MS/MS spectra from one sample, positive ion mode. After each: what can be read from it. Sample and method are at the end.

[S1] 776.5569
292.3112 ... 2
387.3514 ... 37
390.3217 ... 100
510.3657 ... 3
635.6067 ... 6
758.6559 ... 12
Tentative composition C45H79NO7P+. A better scan would help confirm this. Eluted at 56.0 min.

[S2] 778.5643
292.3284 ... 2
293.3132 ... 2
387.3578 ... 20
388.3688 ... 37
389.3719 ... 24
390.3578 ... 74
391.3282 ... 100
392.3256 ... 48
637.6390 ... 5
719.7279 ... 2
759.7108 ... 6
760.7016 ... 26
Tentative composition C45H79NO7P+. The selected precursor is its M+2 isotope peak. Eluted at 56.1 min.

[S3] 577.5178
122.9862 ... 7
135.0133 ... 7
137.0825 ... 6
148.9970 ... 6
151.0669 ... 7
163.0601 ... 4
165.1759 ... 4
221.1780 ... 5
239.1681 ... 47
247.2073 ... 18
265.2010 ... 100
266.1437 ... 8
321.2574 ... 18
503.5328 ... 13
Tentative composition C37H69O4+. A better scan would help confirm this. Eluted at 56.1 min.

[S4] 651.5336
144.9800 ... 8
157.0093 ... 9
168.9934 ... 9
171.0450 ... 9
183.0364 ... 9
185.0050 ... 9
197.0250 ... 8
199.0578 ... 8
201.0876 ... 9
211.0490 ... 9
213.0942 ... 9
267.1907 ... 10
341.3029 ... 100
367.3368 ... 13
Ion formula C43H71O4+; adduct and structure open. A better scan would help confirm this. Eluted at 56.2 min.

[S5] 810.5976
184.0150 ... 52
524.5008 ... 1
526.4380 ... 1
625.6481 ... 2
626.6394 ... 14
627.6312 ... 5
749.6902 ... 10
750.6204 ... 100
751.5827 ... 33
Tentative composition C46H85NO8P+. A better scan would help confirm this. Eluted at 56.3 min.

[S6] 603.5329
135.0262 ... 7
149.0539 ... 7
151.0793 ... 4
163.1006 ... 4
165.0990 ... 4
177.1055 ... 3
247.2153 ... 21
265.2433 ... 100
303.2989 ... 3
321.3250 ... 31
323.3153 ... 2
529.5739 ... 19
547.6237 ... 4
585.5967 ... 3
Tentative composition C39H71O4+. A better scan would help confirm this. Eluted at 56.4 min.

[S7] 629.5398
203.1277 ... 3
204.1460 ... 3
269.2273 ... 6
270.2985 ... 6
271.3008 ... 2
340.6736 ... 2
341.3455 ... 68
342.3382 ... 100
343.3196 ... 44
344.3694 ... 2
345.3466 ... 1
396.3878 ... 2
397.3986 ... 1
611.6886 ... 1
Tentative composition C41H71O4+. The selected precursor is its M+2 isotope peak. Eluted at 56.8 min.

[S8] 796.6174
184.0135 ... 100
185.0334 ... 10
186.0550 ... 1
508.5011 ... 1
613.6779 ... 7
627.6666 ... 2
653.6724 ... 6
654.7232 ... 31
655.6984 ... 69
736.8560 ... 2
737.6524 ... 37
A weak lead: PC 38:2, C46H88NO8P, [M+H-H2O]+. Eluted at 56.9 min.

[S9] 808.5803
146.9818 ... 57 <C2H5NaO4P+>
184.0734 ... 57
185.0770 ... 2
465.2374 ... 2
467.2529 ... 2
603.5347 ... 30
625.5165 ... 100
749.5087 ... 65 <C41H75NaO8P+ (loss of C3H9N)>
808.5828 ... 41 <C44H84NNaO8P+ precursor>
Tentative composition C44H84NNaO8P+. Likely class: Glycerophospholipids. Estimated probability 0.77. Eluted at 57.0 min.

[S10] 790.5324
120.9661 ... 18
124.9998 ... 4
164.0083 ... 23 <C2H8NNaO4P+>
184.0734 ... 100
185.0770 ... 28
186.0777 ... 22
187.0814 ... 3
341.3051 ... 9 <C21H41O3+>
443.2525 ... 2
461.2652 ... 2
463.2216 ... 4 <C23H37NaO6P+>
627.5348 ... 13
649.5171 ... 52
747.4913 ... 3
Tentative composition C43H78NNaO8P+. Likely class: Glycerophospholipids. A better scan would help confirm this. Estimated probability 0.79. Eluted at 57.0 min.

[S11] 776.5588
184.0268 ... 40
185.0233 ... 9
364.2967 ... 3
387.3467 ... 30 <C23H47O4+>
390.3142 ... 100
392.3340 ... 3
416.3334 ... 3
418.3599 ... 6
577.5981 ... 2
591.6595 ... 5
635.6218 ... 3
732.6155 ... 3
733.6770 ... 2
758.6415 ... 13
Tentative composition C45H79NO7P+. A better scan would help confirm this. Estimated probability 0.77. Eluted at 57.0 min.

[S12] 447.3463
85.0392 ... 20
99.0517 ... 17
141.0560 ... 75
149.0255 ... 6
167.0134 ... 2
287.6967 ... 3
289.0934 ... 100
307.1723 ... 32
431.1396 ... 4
Tentative composition C28H47O4+. A better scan would help confirm this. Some main peaks are unassigned, so the spectrum may be mixed. Eluted at 57.1 min.

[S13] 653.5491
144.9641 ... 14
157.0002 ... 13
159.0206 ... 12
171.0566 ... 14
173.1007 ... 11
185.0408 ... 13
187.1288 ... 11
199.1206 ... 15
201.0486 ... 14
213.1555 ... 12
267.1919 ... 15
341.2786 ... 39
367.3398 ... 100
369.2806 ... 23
Ion formula C43H73O4+; adduct and structure open. A better scan would help confirm this. Eluted at 57.1 min.

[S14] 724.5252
361.3091 ... 29 <C24H41O2+>
364.3091 ... 100
484.4448 ... 1
583.6229 ... 3
599.5819 ... 5
600.6119 ... 10
626.6861 ... 2
681.6921 ... 1
706.6313 ... 14
Tentative composition C41H75NO7P+. Estimated probability 0.72. Eluted at 57.3 min.

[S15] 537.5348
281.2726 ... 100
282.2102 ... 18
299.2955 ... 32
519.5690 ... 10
Tentative composition C34H69N2O2+. A better scan would help confirm this. Eluted at 57.3 min.

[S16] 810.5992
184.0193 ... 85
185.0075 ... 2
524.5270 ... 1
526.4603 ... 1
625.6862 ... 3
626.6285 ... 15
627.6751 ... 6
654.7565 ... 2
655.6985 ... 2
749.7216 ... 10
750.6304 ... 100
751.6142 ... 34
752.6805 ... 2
Ion formula C46H85NO8P+; adduct and structure open. A better scan would help confirm this. Eluted at 57.3 min.

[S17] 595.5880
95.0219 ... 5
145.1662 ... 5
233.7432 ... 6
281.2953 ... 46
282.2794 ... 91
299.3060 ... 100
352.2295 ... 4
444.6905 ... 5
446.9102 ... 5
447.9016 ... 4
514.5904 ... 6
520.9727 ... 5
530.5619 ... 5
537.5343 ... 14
Candidate ion formulas, none certain: C36H75N4O2+ (score 0.33, explains 55%). Eluted at 57.3 min.

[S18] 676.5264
313.2733 ... 21 <C19H37O3+>
364.3005 ... 100 <C26H38N+>
392.3260 ... 4
658.5966 ... 13
Tentative composition C37H75NO7P+. Likely class: Glycerophospholipids. Estimated probability 0.81. Eluted at 57.5 min.

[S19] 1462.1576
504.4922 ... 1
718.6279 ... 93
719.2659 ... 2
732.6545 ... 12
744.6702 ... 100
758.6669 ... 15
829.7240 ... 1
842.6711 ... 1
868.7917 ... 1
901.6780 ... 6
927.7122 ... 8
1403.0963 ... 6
Tentative composition C80H164N2NaO14P2+. This ion alone may not settle the call. Some main peaks are unassigned, so the spectrum may be mixed. Eluted at 57.5 min.

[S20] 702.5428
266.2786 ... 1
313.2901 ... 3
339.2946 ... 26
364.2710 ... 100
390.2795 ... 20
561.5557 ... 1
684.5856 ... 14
Tentative composition C39H77NO7P+. Eluted at 57.6 min.

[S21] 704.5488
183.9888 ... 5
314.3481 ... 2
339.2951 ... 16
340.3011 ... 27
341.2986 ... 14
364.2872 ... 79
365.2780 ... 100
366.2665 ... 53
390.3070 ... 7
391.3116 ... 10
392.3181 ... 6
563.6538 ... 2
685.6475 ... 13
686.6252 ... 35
Tentative composition C39H77NO7P+. The selected precursor is its M+2 isotope peak. Eluted at 57.7 min.

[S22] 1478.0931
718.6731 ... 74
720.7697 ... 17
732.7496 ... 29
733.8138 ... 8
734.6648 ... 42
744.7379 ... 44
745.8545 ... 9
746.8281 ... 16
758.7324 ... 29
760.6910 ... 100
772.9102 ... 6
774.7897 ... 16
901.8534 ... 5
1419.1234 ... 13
Tentative composition C82H156N2NaO14P2+. This ion alone may not settle the call. Some main peaks are unassigned, so the spectrum may be mixed. Eluted at 57.7 min.

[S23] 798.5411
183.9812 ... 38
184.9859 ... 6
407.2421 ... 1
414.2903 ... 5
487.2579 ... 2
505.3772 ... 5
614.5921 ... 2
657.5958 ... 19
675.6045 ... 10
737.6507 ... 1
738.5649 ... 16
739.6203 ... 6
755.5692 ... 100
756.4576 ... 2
Ion formula C45H78NNaO7P+; adduct and structure open. A better scan would help confirm this. Eluted at 57.7 min.

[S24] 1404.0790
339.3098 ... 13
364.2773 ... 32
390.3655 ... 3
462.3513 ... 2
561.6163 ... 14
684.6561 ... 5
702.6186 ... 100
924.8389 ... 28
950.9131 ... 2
Tentative composition C78H153N2O14P2+. This ion alone may not settle the call. Some main peaks are unassigned, so the spectrum may be mixed. Eluted at 57.7 min.

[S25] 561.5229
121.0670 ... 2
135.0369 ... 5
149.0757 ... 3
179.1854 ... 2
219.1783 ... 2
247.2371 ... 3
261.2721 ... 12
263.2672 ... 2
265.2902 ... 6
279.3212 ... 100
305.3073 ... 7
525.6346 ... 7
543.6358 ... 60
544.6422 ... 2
Tentative composition C37H69O3+. A better scan would help confirm this. Some main peaks are unassigned, so the spectrum may be mixed. Eluted at 57.7 min.

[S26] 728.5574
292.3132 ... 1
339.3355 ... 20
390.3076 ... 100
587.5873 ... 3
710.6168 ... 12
Tentative composition C41H79NO7P+. A better scan would help confirm this. Eluted at 57.9 min.

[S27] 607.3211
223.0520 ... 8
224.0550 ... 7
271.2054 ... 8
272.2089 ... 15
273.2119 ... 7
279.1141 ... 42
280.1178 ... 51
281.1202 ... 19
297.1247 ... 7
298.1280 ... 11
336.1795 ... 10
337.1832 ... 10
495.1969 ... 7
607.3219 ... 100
Tentative composition C33H51O6P2+. The selected precursor is its M+2 isotope peak. Eluted at 57.9 min.

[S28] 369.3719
95.0853 ... 18 <C7H11+>
97.1009 ... 24 <C7H13+>
103.0752 ... 45 <C5H11O2+>
109.1009 ... 13 <C8H13+>
117.0910 ... 20 <C6H13O2+>
121.1012 ... 17 <C9H13+>
125.0962 ... 18 <C8H13O+>
135.1169 ... 19 <C10H15+>
139.1118 ... 21 <C9H15O+>
149.1324 ... 21 <C11H17+>
153.1275 ... 16 <C10H17O+>
163.1482 ... 15 <C12H19+>
229.2161 ... 14 <C14H29O2+>
369.3727 ... 100 <C24H49O2+ precursor>
Tentative composition C24H49O2+. Likely class: Fatty Acyls. Estimated probability 0.89. Eluted at 58.0 min.

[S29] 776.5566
184.0152 ... 11 <C7H7NO3P+>
185.0222 ... 2
385.3026 ... 32
390.2935 ... 1
392.3152 ... 100 <C24H42NO3+>
508.3483 ... 1
591.7543 ... 2
635.6281 ... 4
732.6277 ... 3
733.6439 ... 1
758.6398 ... 13
A weak lead: PE 40:5, C45H80NO8P, [M+H-H2O]+. A better scan would help confirm this. Estimated probability 0.65. Eluted at 58.1 min.

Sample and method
Organism or sample type: Homo sapiens
Mass spectrometer: LTQ Orbitrap Velos
Sample metadata: method: lipidomics, positive mode; time: 3 hours; material: Calu-3 2B4 cells; treatment: MERS-CoV expressing RFP infection
Data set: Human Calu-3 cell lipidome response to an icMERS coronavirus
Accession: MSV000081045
